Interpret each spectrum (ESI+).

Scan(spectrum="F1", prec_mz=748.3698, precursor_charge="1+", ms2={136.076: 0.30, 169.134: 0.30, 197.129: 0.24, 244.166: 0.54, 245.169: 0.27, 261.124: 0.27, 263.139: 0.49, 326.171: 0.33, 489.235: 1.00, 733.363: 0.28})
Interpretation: Likely CSCCC(NC(=O)C(N)CCC(=O)O)C(=O)N1CCCC1C(=O)NC(Cc1ccccc1)C(=O)N1CCCC1C(=O)NC(CCCCN)C(=O)O or a close isomer (C35H53N7O9S, [M+H]+). Likely class: Polypeptides. A better scan would help confirm this. Eluted at 5.6 min.
Structure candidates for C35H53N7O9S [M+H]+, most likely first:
72% CSCCC(NC(=O)C(N)CCC(=O)O)C(=O)N1CCCC1C(=O)NC(Cc1ccccc1)C(=O)N1CCCC1C(=O)NC(CCCCN)C(=O)O
28% not listed
Peak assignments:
m/z 136.076 C8H10NO+
m/z 169.134 C9H17N2O+
m/z 197.129 C10H17N2O2+
m/z 244.166 C11H22N3O3+
m/z 261.124 C14H17N2O3+
m/z 263.139 C14H19N2O3+

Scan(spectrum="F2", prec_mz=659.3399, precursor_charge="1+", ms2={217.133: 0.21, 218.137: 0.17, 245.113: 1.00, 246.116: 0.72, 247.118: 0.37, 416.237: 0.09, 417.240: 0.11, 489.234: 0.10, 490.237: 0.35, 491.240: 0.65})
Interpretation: Tentatively CC(NC(=O)C(N)C(C)C)C(=O)N1CCCC1C(=O)NC(Cc1ccccc1)C(=O)N1CCCC1C(=O)NC(CCC(=O)O)C(=O)O or a related isomer (C32H46N6O9, [M+H]+). Likely class: Carboxylic acids and derivatives. Eluted at 5.6 min.
Structure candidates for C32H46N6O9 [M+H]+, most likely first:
28% CC(NC(=O)C(N)C(C)C)C(=O)N1CCCC1C(=O)NC(Cc1ccccc1)C(=O)N1CCCC1C(=O)NC(CCC(=O)O)C(=O)O
72% not listed
Peak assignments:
m/z 217.133 C13H17N2O+
m/z 245.113 C10H17N2O5+
m/z 417.240 C24H29N6O+
m/z 489.234 C24H33N4O7+ loss of C8H14N2O2
m/z 490.237 C19H34N6O9+•
m/z 491.240 C28H33N3O5+•

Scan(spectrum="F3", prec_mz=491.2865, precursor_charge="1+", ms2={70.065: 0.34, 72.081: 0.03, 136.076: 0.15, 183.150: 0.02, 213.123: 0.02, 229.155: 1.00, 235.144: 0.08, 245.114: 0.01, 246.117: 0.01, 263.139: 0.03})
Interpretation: Best ion formula, uncertain: C25H39N4O6+. Eluted at 5.6 min.
Peak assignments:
m/z 70.065 C4H8N+
m/z 136.076 C8H10NO+
m/z 229.155 C11H21N2O3+
m/z 235.144 C13H19N2O2+

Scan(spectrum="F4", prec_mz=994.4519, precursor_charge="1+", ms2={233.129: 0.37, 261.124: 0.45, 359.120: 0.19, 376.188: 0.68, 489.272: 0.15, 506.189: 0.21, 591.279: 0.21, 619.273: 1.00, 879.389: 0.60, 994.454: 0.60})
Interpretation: Likely formula C47H63N9O15 ([M+H]+, ion C47H64N9O15+). Eluted at 5.6 min.
Peak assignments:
m/z 233.129 C13H17N2O2+
m/z 261.124 C14H17N2O3+
m/z 994.454 precursor

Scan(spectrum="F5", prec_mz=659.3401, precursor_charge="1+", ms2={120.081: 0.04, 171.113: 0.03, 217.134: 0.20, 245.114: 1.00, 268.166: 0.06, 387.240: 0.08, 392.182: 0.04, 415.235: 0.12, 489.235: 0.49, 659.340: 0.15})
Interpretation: Likely CC(NC(=O)C(N)C(C)C)C(=O)N1CCCC1C(=O)NC(Cc1ccccc1)C(=O)N1CCCC1C(=O)NC(CCC(=O)O)C(=O)O or a close isomer (C32H46N6O9, [M+H]+). Likely class: Carboxylic acids and derivatives. Eluted at 5.6 min.
Structure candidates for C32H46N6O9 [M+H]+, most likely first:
79% CC(NC(=O)C(N)C(C)C)C(=O)N1CCCC1C(=O)NC(Cc1ccccc1)C(=O)N1CCCC1C(=O)NC(CCC(=O)O)C(=O)O
21% not listed
Peak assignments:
m/z 120.081 C8H10N+
m/z 217.134 C13H17N2O+
m/z 268.166 C13H22N3O3+
m/z 415.235 C22H31N4O4+
m/z 659.340 precursor

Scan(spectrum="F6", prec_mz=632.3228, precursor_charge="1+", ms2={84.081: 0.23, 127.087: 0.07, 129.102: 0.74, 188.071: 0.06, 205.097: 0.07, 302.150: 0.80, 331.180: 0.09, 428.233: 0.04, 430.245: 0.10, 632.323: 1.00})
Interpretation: Likely CSCCC(NC(=O)C(C)N)C(=O)NC(CCCCN)C(=O)N1CCCC1C(=O)NC(Cc1c[nH]c2ccccc12)C(=O)O or a close isomer (C30H45N7O6S, [M+H]+). Likely class: Polypeptides. Eluted at 5.6 min.
Structure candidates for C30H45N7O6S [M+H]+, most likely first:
71% CSCCC(NC(=O)C(C)N)C(=O)NC(CCCCN)C(=O)N1CCCC1C(=O)NC(Cc1c[nH]c2ccccc12)C(=O)O
29% not listed
Peak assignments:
m/z 84.081 C5H10N+
m/z 127.087 C6H11N2O+
m/z 129.102 C6H13N2O+
m/z 205.097 C11H13N2O2+
m/z 302.150 C16H20N3O3+
m/z 430.245 C22H32N5O4+
m/z 632.323 precursor

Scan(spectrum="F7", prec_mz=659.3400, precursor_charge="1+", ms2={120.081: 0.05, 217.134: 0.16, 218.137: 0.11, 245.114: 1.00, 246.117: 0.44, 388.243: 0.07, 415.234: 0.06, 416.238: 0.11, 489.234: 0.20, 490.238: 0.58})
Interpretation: Likely CC(NC(=O)C(N)C(C)C)C(=O)N1CCCC1C(=O)NC(Cc1ccccc1)C(=O)N1CCCC1C(=O)NC(CCC(=O)O)C(=O)O or a close isomer (C32H46N6O9, [M+H]+). Likely class: Carboxylic acids and derivatives. Eluted at 5.7 min.
Structure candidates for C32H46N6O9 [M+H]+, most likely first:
78% CC(NC(=O)C(N)C(C)C)C(=O)N1CCCC1C(=O)NC(Cc1ccccc1)C(=O)N1CCCC1C(=O)NC(CCC(=O)O)C(=O)O
22% not listed
Peak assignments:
m/z 120.081 C8H10N+
m/z 217.134 C13H17N2O+
m/z 388.243 C18H34N3O6+
m/z 415.234 C22H31N4O4+
m/z 489.234 C24H33N4O7+ loss of C8H14N2O2
m/z 490.238 C19H34N6O9+•

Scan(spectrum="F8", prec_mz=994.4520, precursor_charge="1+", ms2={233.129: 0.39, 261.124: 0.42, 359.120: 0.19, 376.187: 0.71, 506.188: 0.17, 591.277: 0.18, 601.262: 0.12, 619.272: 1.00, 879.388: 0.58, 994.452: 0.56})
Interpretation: Likely formula C47H63N9O15 ([M+H]+, ion C47H64N9O15+). Eluted at 5.7 min.
Peak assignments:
m/z 233.129 C13H17N2O2+
m/z 261.124 C14H17N2O3+
m/z 591.277 C27H39N6O9+
m/z 601.262 C28H37N6O9+
m/z 994.452 precursor

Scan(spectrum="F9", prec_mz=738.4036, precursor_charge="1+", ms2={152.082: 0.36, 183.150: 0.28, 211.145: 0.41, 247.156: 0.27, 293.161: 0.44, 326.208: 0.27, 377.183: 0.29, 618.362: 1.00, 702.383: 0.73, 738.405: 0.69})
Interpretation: Likely formula C34H55N7O11 ([M+H]+, ion C34H56N7O11+). Eluted at 5.7 min.
Peak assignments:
m/z 152.082 C7H10N3O+
m/z 183.150 C10H19N2O+
m/z 211.145 C11H19N2O2+
m/z 247.156 C13H19N4O+
m/z 293.161 C14H21N4O3+
m/z 377.183 C20H27NO6+•
m/z 702.383 C34H52N7O9+ loss of 2 H2O
m/z 738.405 precursor

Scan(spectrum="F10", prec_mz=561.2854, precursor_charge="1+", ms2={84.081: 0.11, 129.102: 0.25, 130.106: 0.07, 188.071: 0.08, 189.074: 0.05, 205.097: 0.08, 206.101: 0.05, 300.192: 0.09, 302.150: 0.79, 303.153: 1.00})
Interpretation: Best ion formula, uncertain: C27H41N6O5S+. A better scan would help confirm this. Eluted at 5.8 min.
Peak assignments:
m/z 84.081 C5H10N+
m/z 129.102 C6H13N2O+
m/z 188.071 C11H10NO2+
m/z 205.097 C11H13N2O2+
m/z 300.192 C14H26N3O4+
m/z 302.150 C16H20N3O3+
m/z 303.153 C11H21N5O5+•

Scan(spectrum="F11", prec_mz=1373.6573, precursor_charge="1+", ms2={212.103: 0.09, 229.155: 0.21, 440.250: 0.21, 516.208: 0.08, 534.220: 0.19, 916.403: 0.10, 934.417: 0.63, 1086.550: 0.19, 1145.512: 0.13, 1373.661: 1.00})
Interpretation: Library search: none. Formula: undetermined. Eluted at 5.8 min.

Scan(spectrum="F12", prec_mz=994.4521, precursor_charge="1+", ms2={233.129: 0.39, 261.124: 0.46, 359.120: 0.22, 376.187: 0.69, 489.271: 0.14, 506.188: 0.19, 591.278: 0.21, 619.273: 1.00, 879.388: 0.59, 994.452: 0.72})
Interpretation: Likely formula C47H63N9O15 ([M+H]+, ion C47H64N9O15+). Eluted at 5.8 min.
Peak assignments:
m/z 233.129 C13H17N2O2+
m/z 261.124 C14H17N2O3+
m/z 591.278 C27H39N6O9+
m/z 619.273 C28H39N6O10+
m/z 994.452 precursor

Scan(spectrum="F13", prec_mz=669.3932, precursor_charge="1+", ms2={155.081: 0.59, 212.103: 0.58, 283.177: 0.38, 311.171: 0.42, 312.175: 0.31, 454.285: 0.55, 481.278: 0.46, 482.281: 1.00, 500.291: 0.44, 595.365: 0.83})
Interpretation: Likely formula C30H52N8O9 ([M+H]+, ion C30H53N8O9+). Likely class: Polypeptides. A better scan would help confirm this. Eluted at 5.8 min.
Peak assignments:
m/z 155.081 C7H11N2O2+
m/z 212.103 C9H14N3O3+
m/z 283.177 C13H23N4O3+
m/z 311.171 C14H23N4O4+
m/z 312.175 C23H22N+
m/z 481.278 C22H37N6O6+ loss of C8H16N2O3

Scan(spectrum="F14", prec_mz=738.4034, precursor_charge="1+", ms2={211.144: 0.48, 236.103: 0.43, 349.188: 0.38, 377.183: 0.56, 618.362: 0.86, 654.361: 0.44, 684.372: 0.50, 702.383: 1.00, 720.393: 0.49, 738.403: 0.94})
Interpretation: Likely formula C34H55N7O11 ([M+H]+, ion C34H56N7O11+). A better scan would help confirm this. Eluted at 5.8 min.
Peak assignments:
m/z 211.144 C11H19N2O2+
m/z 236.103 C11H14N3O3+
m/z 349.188 C17H25N4O4+
m/z 618.362 C30H48N7O7+ loss of C4H8O4
m/z 654.361 C33H48N7O7+ loss of CH8O4
m/z 684.372 C34H50N7O8+ loss of 3 H2O
m/z 702.383 C34H52N7O9+ loss of 2 H2O
m/z 720.393 C34H54N7O10+ loss of H2O
m/z 738.403 precursor

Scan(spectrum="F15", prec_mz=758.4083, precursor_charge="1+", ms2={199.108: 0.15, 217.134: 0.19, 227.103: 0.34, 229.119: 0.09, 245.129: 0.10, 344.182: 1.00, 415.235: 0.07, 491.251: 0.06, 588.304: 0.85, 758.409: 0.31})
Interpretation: Likely formula C37H55N7O10 ([M+H]+, ion C37H56N7O10+). Likely class: Carboxylic acids and derivatives. Eluted at 5.9 min.
Structure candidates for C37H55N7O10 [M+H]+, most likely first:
22% CC(NC(=O)C(N)C(C)C)C(=O)N1CCCC1C(=O)NC(Cc1ccccc1)C(=O)N1CCCC1C(=O)NC(CCC(=O)O)C(=O)NC(C(=O)O)C(C)C (in silico)
78% not listed
Peak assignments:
m/z 199.108 C9H15N2O3+
m/z 217.134 C13H17N2O+
m/z 245.129 C14H17N2O2+
m/z 758.409 precursor

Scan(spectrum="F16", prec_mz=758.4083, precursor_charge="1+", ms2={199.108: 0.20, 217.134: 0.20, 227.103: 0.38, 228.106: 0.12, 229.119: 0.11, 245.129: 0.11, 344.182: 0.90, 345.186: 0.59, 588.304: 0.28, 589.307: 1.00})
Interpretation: Likely formula C37H55N7O10 ([M+H]+, ion C37H56N7O10+). Likely class: Carboxylic acids and derivatives. Eluted at 5.9 min.
Structure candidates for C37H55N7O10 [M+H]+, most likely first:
22% CC(NC(=O)C(N)C(C)C)C(=O)N1CCCC1C(=O)NC(Cc1ccccc1)C(=O)N1CCCC1C(=O)NC(CCC(=O)O)C(=O)NC(C(=O)O)C(C)C (in silico)
78% not listed
Peak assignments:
m/z 199.108 C9H15N2O3+
m/z 217.134 C13H17N2O+
m/z 245.129 C14H17N2O2+
m/z 344.182 C16H22N7O2+
m/z 588.304 C31H44N2O9+•
m/z 589.307 C24H43N7O10+•

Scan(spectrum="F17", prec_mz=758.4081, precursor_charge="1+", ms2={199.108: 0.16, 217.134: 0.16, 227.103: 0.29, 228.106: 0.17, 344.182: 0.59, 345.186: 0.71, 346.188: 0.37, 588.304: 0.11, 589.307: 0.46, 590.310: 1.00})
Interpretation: Likely formula C37H55N7O10 ([M+H]+, ion C37H56N7O10+). A better scan would help confirm this. Eluted at 5.9 min.
Structure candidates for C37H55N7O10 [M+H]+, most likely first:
18% CC(NC(=O)C(N)C(C)C)C(=O)N1CCCC1C(=O)NC(Cc1ccccc1)C(=O)N1CCCC1C(=O)NC(CCC(=O)O)C(=O)NC(C(=O)O)C(C)C (in silico)
82% not listed
Peak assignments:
m/z 199.108 C9H15N2O3+
m/z 217.134 C13H17N2O+
m/z 346.188 C17H24N5O3+
m/z 589.307 C24H43N7O10+•

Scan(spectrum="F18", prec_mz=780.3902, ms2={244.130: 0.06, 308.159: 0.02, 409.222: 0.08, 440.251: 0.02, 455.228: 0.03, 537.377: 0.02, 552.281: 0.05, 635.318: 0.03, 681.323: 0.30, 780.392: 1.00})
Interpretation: Likely formula C37H55N7O10 ([M+Na]+, ion C37H55N7NaO10+). Likely class: Carboxylic acids and derivatives. A better scan would help confirm this. Eluted at 5.9 min.
Structure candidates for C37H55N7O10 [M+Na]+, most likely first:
19% CC(NC(=O)C(N)C(C)C)C(=O)N1CCCC1C(=O)NC(Cc1ccccc1)C(=O)N1CCCC1C(=O)NC(CCC(=O)O)C(=O)NC(C(=O)O)C(C)C (in silico)
81% not listed
Peak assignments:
m/z 440.251 C23H35N3NaO4+
m/z 780.392 precursor

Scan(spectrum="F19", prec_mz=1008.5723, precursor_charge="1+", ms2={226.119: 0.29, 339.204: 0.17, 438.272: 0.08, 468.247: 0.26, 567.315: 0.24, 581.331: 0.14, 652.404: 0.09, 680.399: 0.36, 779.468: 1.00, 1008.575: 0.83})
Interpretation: Tentatively CCC(C)C(NC(=O)C(CCC(=O)O)NC(=O)C(CC(C)C)NC(=O)C(CCC(N)=O)NC(=O)C1CCCN1C(=O)C(N)C(C)C)C(=O)NC(C(=O)N1CCCC1C(=O)NC(CC(N)=O)C(=O)O)C(C)C or a related isomer (C46H77N11O14, [M+H]+). Likely class: Peptidomimetics. Eluted at 5.9 min.
Structure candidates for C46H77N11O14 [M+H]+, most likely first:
18% CCC(C)C(NC(=O)C(CCC(=O)O)NC(=O)C(CC(C)C)NC(=O)C(CCC(N)=O)NC(=O)C1CCCN1C(=O)C(N)C(C)C)C(=O)NC(C(=O)N1CCCC1C(=O)NC(CC(N)=O)C(=O)O)C(C)C
82% not listed
Peak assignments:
m/z 226.119 C10H16N3O3+
m/z 339.204 C17H23N8+
m/z 438.272 C22H32N9O+
m/z 468.247 C22H30N9O3+
m/z 567.315 C27H39N10O4+
m/z 581.331 C28H41N10O4+
m/z 1008.575 precursor

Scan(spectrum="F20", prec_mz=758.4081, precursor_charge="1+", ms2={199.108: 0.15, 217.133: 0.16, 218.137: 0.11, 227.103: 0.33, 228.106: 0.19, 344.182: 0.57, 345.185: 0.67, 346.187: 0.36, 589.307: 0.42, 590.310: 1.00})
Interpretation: Likely formula C37H55N7O10 ([M+H]+, ion C37H56N7O10+). Likely class: Carboxylic acids and derivatives. A better scan would help confirm this. Eluted at 6.0 min.
Structure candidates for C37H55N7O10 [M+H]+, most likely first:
18% CC(NC(=O)C(N)C(C)C)C(=O)N1CCCC1C(=O)NC(Cc1ccccc1)C(=O)N1CCCC1C(=O)NC(CCC(=O)O)C(=O)NC(C(=O)O)C(C)C (in silico)
82% not listed
Peak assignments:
m/z 199.108 C9H15N2O3+
m/z 217.133 C13H17N2O+
m/z 345.185 C24H25O2+
m/z 346.187 C17H24N5O3+
m/z 589.307 C24H43N7O10+•

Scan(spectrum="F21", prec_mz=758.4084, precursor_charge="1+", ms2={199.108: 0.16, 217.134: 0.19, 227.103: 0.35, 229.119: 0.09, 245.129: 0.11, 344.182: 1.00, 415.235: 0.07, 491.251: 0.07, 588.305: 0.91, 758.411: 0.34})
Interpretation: Best ion formula, uncertain: C35H57N7NaO10+. Another ion of the same compound would help confirm this. Eluted at 6.0 min.
Peak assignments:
m/z 199.108 C9H15N2O3+
m/z 217.134 C13H17N2O+
m/z 415.235 C25H32N2NaO2+
m/z 491.251 C27H36N2NaO5+
m/z 758.411 precursor

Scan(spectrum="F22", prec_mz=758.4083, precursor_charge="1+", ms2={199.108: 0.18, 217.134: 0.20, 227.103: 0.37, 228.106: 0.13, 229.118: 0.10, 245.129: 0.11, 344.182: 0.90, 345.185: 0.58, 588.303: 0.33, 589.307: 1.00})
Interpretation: Likely formula C37H55N7O10 ([M+H]+, ion C37H56N7O10+). Likely class: Carboxylic acids and derivatives. Eluted at 6.0 min.
Structure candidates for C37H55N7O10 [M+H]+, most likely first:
22% CC(NC(=O)C(N)C(C)C)C(=O)N1CCCC1C(=O)NC(Cc1ccccc1)C(=O)N1CCCC1C(=O)NC(CCC(=O)O)C(=O)NC(C(=O)O)C(C)C (in silico)
78% not listed
Peak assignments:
m/z 199.108 C9H15N2O3+
m/z 217.134 C13H17N2O+
m/z 245.129 C14H17N2O2+
m/z 345.185 C24H25O2+
m/z 588.303 C29H42N5O8+ loss of C8H14N2O2
m/z 589.307 C24H43N7O10+•

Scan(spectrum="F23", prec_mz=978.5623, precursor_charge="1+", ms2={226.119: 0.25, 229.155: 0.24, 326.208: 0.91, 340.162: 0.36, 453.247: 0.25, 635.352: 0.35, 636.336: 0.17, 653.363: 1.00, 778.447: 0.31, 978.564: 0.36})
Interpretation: Likely formula C45H75N11O13 ([M+H]+, ion C45H76N11O13+). Eluted at 6.1 min.
Peak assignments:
m/z 226.119 C10H16N3O3+
m/z 229.155 C11H21N2O3+
m/z 978.564 precursor

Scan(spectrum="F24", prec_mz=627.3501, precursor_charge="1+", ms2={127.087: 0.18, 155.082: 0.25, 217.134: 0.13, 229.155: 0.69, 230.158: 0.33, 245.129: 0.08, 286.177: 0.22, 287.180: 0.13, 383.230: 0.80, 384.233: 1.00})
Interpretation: Tentatively Isoleucine, L-prolyl-phenylalanyl-prolylglycyl-prolyl-, CCC(C)C(NC(=O)C1CCCN1C(=O)CNC(=O)C1CCCN1C(=O)C(Cc1ccccc1)NC(=O)C1CCCN1)C(=O)O or a related isomer (C32H46N6O7, [M+H]+). Likely class: Polypeptides. Eluted at 6.1 min.
Structure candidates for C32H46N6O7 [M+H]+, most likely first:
66% Isoleucine, L-prolyl-phenylalanyl-prolylglycyl-prolyl-, CCC(C)C(NC(=O)C1CCCN1C(=O)CNC(=O)C1CCCN1C(=O)C(Cc1ccccc1)NC(=O)C1CCCN1)C(=O)O
34% not listed
Peak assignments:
m/z 127.087 C6H11N2O+
m/z 155.082 C7H11N2O2+
m/z 217.134 C13H17N2O+
m/z 229.155 C11H21N2O3+
m/z 245.129 C14H17N2O2+
m/z 286.177 C13H24N3O4+
m/z 287.180 C22H23+
m/z 383.230 C18H31N4O5+
m/z 384.233 C27H30NO+

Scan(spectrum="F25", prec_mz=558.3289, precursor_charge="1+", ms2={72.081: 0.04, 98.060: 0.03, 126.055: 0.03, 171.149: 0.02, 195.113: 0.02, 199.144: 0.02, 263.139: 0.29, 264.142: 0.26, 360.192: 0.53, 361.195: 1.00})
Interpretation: Likely CC(C)C(N)C(=O)NC(C(=O)N1CCCC1C(=O)N1CCCC1C(=O)NC(Cc1ccccc1)C(=O)O)C(C)C or a close isomer (C29H43N5O6, [M+H]+). Likely class: Polypeptides. Eluted at 6.1 min.
Structure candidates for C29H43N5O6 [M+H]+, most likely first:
77% CC(C)C(N)C(=O)NC(C(=O)N1CCCC1C(=O)N1CCCC1C(=O)NC(Cc1ccccc1)C(=O)O)C(C)C
23% not listed
Peak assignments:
m/z 263.139 C14H19N2O3+
m/z 360.192 C19H26N3O4+ loss of C10H18N2O2
m/z 361.195 C14H27N5O6+•

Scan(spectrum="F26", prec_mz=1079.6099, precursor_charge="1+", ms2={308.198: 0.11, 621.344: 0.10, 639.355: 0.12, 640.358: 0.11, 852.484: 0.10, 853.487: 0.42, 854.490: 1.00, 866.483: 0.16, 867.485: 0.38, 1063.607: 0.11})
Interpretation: Best ion formula, uncertain: C49H83N12O15+. Eluted at 6.2 min.
Peak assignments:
m/z 308.198 C16H26N3O3+
m/z 866.483 C36H68N9O15+

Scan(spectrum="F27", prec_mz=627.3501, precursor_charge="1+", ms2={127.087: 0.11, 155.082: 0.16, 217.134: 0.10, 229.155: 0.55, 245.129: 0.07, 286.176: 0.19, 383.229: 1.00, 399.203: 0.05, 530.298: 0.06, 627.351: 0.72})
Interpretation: Likely Isoleucine, L-prolyl-phenylalanyl-prolylglycyl-prolyl-, CCC(C)C(NC(=O)C1CCCN1C(=O)CNC(=O)C1CCCN1C(=O)C(Cc1ccccc1)NC(=O)C1CCCN1)C(=O)O or a close isomer (C32H46N6O7, [M+H]+). Likely class: Polypeptides. Eluted at 6.2 min.
Structure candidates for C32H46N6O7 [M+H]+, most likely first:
72% Isoleucine, L-prolyl-phenylalanyl-prolylglycyl-prolyl-, CCC(C)C(NC(=O)C1CCCN1C(=O)CNC(=O)C1CCCN1C(=O)C(Cc1ccccc1)NC(=O)C1CCCN1)C(=O)O
3% CC(C)CC(NC(=O)C1CCCN1C(=O)CNC(=O)C1CCCN1C(=O)C(Cc1ccccc1)NC(=O)C1CCCN1)C(=O)O (in silico)
25% not listed
Peak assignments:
m/z 127.087 C6H11N2O+
m/z 155.082 C7H11N2O2+
m/z 217.134 C13H17N2O+
m/z 229.155 C11H21N2O3+
m/z 245.129 C14H17N2O2+
m/z 286.176 C13H24N3O4+
m/z 383.229 C18H31N4O5+
m/z 399.203 C21H27N4O4+
m/z 530.298 C27H40N5O6+ loss of C5H7NO
m/z 627.351 precursor

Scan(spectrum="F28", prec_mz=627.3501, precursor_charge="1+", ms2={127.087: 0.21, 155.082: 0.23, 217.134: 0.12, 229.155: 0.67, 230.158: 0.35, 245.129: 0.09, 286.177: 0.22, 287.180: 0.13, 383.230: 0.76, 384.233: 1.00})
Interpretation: Tentatively Isoleucine, L-prolyl-phenylalanyl-prolylglycyl-prolyl-, CCC(C)C(NC(=O)C1CCCN1C(=O)CNC(=O)C1CCCN1C(=O)C(Cc1ccccc1)NC(=O)C1CCCN1)C(=O)O or a related isomer (C32H46N6O7, [M+H]+). Likely class: Polypeptides. Eluted at 6.2 min.
Structure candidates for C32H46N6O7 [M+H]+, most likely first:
66% Isoleucine, L-prolyl-phenylalanyl-prolylglycyl-prolyl-, CCC(C)C(NC(=O)C1CCCN1C(=O)CNC(=O)C1CCCN1C(=O)C(Cc1ccccc1)NC(=O)C1CCCN1)C(=O)O
34% not listed
Peak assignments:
m/z 127.087 C6H11N2O+
m/z 155.082 C7H11N2O2+
m/z 217.134 C13H17N2O+
m/z 229.155 C11H21N2O3+
m/z 245.129 C14H17N2O2+
m/z 286.177 C13H24N3O4+
m/z 287.180 C22H23+
m/z 384.233 C27H30NO+

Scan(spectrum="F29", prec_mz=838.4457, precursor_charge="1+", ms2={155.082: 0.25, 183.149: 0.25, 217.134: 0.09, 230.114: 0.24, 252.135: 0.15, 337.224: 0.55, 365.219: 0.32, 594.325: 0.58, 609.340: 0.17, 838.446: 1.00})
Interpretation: Tentatively CCC(C)C(NC(=O)C1CCCN1C(=O)CNC(=O)C1CCCN1C(=O)C(Cc1ccccc1)NC(=O)C1CCCN1)C(=O)N1CCCC1C(=O)NC(CC(N)=O)C(=O)O or a related isomer (C41H59N9O10, [M+H]+). Likely class: Peptidomimetics. Eluted at 6.2 min.
Structure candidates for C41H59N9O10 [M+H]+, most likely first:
47% CCC(C)C(NC(=O)C1CCCN1C(=O)CNC(=O)C1CCCN1C(=O)C(Cc1ccccc1)NC(=O)C1CCCN1)C(=O)N1CCCC1C(=O)NC(CC(N)=O)C(=O)O
5% CC(C)CC(NC(=O)C1CCCN1C(=O)CNC(=O)C1CCCN1C(=O)C(Cc1ccccc1)NC(=O)C1CCCN1)C(=O)N1CCCC1C(=O)NC(CC(N)=O)C(=O)O (in silico)
48% not listed
Peak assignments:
m/z 155.082 C7H11N2O2+
m/z 183.149 C10H19N2O+
m/z 217.134 C13H17N2O+
m/z 252.135 C12H18N3O3+
m/z 337.224 C17H29N4O3+
m/z 838.446 precursor

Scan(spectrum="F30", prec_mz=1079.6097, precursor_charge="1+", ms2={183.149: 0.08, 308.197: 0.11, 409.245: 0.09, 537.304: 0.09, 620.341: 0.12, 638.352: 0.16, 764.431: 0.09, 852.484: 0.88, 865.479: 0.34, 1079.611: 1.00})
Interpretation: Likely formula C49H82N12O15 ([M+H]+, ion C49H83N12O15+). Eluted at 6.2 min.
Structure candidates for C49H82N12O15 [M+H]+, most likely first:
22% CCC(C)C(NC(=O)C(N)CC(N)=O)C(=O)N1CCCC1C(=O)N1CCCC1C(=O)NC(CC(C)C)C(=O)NC(C(=O)NC(CCC(N)=O)C(=O)NC(C(=O)N1CCCC1C(=O)NC(C(=O)O)C(C)C)C(C)O)C(C)O
78% not listed
Peak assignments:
m/z 183.149 C10H19N2O+
m/z 308.197 C16H26N3O3+
m/z 1079.611 precursor

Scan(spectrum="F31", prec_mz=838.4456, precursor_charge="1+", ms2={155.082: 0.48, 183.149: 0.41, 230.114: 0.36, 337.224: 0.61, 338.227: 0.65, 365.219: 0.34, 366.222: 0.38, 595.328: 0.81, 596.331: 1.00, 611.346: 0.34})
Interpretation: Tentatively CCC(C)C(NC(=O)C1CCCN1C(=O)CNC(=O)C1CCCN1C(=O)C(Cc1ccccc1)NC(=O)C1CCCN1)C(=O)N1CCCC1C(=O)NC(CC(N)=O)C(=O)O or a related isomer (C41H59N9O10, [M+H]+). Eluted at 6.2 min.
Structure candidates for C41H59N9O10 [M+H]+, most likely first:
11% CCC(C)C(NC(=O)C1CCCN1C(=O)CNC(=O)C1CCCN1C(=O)C(Cc1ccccc1)NC(=O)C1CCCN1)C(=O)N1CCCC1C(=O)NC(CC(N)=O)C(=O)O
89% not listed
Peak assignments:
m/z 155.082 C7H11N2O2+
m/z 183.149 C10H19N2O+
m/z 337.224 C17H29N4O3+
m/z 595.328 C36H43N4O4+

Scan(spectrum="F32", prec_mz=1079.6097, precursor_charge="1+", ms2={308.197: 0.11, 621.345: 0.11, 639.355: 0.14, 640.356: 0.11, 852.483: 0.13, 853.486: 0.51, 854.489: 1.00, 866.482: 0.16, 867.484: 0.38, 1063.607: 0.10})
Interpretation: Best ion formula, uncertain: C49H83N12O15+. Eluted at 6.2 min.
Peak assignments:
m/z 308.197 C16H26N3O3+
m/z 639.355 C26H51N6O12+
m/z 866.482 C36H68N9O15+

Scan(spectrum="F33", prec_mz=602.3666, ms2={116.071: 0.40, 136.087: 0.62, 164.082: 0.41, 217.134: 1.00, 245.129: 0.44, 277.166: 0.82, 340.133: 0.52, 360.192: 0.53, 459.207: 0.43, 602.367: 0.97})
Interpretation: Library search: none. Formula: undetermined. By mass alone: 136.087 C7H10N3+, 116.071 C5H10NO2+. Eluted at 6.2 min.

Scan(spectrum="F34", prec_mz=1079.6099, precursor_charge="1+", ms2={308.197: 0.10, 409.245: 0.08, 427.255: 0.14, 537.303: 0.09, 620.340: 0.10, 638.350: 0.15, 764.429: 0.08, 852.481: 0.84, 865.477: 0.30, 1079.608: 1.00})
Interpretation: Tentatively CCC(C)C(NC(=O)C(N)CC(N)=O)C(=O)N1CCCC1C(=O)N1CCCC1C(=O)NC(CC(C)C)C(=O)NC(C(=O)NC(CCC(N)=O)C(=O)NC(C(=O)N1CCCC1C(=O)NC(C(=O)O)C(C)C)C(C)O)C(C)O or a related isomer (C49H82N12O15, [M+H]+). Likely class: Polypeptides. Eluted at 6.3 min.
Peak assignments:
m/z 308.197 C16H26N3O3+
m/z 852.481 C39H66N9O12+
m/z 865.477 C39H65N10O12+
m/z 1079.608 precursor

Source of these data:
MS platform: Orbitrap Fusion Lumos
Study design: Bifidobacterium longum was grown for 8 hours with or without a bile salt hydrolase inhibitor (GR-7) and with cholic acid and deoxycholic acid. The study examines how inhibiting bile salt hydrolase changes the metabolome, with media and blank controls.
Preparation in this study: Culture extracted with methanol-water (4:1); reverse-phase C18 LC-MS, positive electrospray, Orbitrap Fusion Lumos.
Sample metadata: run type: pooled QC; method: C18 reverse phase, positive ESI, Orbitrap Fusion Lumos
Project: Bile salt hydrolase Inhibitor (GR-7) and Cholic acid (CA)/Deoxycholic Acid (DCA) treated Bifidobacterium Samples
